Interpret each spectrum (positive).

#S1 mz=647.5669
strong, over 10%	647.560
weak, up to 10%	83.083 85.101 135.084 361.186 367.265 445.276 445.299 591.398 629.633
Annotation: Tentative composition C39H76NaO5+. Another ion of the same compound would help confirm this. Retention 7.4 min.

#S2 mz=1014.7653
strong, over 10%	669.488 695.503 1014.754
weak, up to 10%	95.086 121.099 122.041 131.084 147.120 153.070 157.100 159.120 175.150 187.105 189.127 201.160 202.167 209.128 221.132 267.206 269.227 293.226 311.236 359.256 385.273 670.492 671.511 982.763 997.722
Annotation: C67H100NO6+; most likely C67H96O6 as [M+NH4]+. No structure assigned. Likely class: Glycerolipids. Retention 7.4 min.
Peak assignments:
- m/z 95.086 C7H11+
- m/z 153.070 C12H9+
- m/z 157.100 C12H13+
- m/z 189.127 C13H17O+
- m/z 221.132 C17H17+
- m/z 269.227 C20H29+
- m/z 293.226 C22H29+
- m/z 311.236 C22H31O+
- m/z 359.256 C23H35O3+
- m/z 385.273 C25H37O3+
- m/z 669.488 C45H65O4+
- m/z 671.511 C41H69NO6+•
- m/z 695.503 C47H67O4+
- m/z 997.722 C67H97O6+ loss of NH3
- m/z 1014.754 C67H100NO6+ precursor

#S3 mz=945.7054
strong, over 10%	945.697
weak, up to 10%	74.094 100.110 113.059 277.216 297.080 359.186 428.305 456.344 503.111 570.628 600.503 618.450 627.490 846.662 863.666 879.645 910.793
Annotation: Tentative composition C61H94NaO6+. Another ion of the same compound would help confirm this. Retention 7.5 min.

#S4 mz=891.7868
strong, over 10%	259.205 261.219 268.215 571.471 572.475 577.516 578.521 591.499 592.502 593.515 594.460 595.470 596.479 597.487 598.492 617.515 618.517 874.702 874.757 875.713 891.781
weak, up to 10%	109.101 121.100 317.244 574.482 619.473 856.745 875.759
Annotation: Tentative composition C55H104NO7+. What was isolated is the M+1 isotope of that ion. Retention 7.5 min.

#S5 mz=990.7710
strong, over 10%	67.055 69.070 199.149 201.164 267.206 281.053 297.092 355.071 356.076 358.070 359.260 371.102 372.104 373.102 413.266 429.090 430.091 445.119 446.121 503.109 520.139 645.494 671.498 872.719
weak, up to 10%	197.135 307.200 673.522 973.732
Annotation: Low-mass fragments fit 69.070 C5H9+, 67.055 C5H7+. No confident formula. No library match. Retention 7.5 min.

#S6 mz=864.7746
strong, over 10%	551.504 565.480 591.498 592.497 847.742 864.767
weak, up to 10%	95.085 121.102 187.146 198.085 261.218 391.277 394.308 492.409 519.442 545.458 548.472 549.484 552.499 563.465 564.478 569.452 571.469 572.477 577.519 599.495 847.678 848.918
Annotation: Tentative composition C53H102NO7+. Retention 7.5 min.
Peak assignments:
- m/z 95.085 C7H11+
- m/z 121.102 C9H13+
- m/z 519.442 C33H59O4+
- m/z 549.484 C35H65O4+
- m/z 551.504 C35H67O4+
- m/z 552.499 C34H66NO4+
- m/z 563.465 C35H63O5+
- m/z 565.480 C35H65O5+
- m/z 577.519 C37H69O4+
- m/z 591.498 C37H67O5+
- m/z 847.742 C53H99O7+ loss of NH3
- m/z 864.767 C53H102NO7+ precursor

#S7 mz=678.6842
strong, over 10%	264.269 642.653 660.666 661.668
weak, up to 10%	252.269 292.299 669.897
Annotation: Tentatively the lipid Cer 44:1;O2 (C44H87NO3, [M+H]+). Retention 7.5 min.
Peak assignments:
- m/z 252.269 C17H34N+
- m/z 264.269 C18H34N+
- m/z 292.299 C20H38N+
- m/z 642.653 C44H84NO+ loss of 2 H2O
- m/z 660.666 C44H86NO2+ loss of H2O

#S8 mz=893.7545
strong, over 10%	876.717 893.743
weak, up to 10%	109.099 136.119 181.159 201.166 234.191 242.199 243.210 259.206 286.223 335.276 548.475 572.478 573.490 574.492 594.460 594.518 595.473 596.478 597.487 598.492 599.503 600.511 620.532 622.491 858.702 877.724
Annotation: Tentative composition C57H98NO6+. What was isolated is the M+1 isotope of that ion. Retention 7.6 min.

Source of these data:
Acquired on: 6560 Q-TOF LC/MS
Study design: Untargeted LC-HRMS lipidomics platform applied to zebrafish liver tissue.
Run details: run type: pooled QC
Project: Lipidomics of zebrafish liver tissues
Keywords: lipidomics
MassIVE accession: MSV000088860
